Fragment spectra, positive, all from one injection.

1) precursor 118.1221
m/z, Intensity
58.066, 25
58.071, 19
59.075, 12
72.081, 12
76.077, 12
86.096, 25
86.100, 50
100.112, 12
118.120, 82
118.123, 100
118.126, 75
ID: C6H16NO+; most likely C6H15NO as [M+H]+. No structure assigned. RT = 10.0 min

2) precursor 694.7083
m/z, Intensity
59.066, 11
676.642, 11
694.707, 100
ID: Reads as inorganic or metal-containing ion. RT = 15.1 min

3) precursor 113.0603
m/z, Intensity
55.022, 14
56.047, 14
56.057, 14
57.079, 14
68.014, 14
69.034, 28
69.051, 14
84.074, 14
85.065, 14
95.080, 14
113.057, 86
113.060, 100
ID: Ion formula probably C6H9O2+. RT = 11.6 min

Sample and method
Organism or sample type: Homo sapiens
Study design: Plasma lipidomics of women with cervical intraepithelial neoplasia grades 1 and 2/3, cervical cancer, and healthy controls. The study asks how plasma lipids change along progression from normal to precancer to cancer.
Preparation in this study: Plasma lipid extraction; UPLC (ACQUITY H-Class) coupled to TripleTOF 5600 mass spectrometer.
Sample: material: plasma
Data set: Comparable plasma lipid changes in patients with high-grade cervical intraepithelial neoplasia and patients with cervical cancer
Accession: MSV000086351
